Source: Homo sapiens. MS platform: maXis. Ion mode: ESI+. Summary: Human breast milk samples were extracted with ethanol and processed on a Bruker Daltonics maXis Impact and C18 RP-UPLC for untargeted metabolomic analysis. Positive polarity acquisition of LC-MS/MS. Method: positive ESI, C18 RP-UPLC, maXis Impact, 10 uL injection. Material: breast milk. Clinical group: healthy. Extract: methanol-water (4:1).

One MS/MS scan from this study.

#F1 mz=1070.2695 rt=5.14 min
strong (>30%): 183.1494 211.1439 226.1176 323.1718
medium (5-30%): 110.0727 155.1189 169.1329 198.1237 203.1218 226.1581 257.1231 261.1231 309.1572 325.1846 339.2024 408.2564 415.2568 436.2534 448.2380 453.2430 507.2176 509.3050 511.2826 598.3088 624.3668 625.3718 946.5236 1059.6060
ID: Small ions: 155.1189 C8H15N2O+.
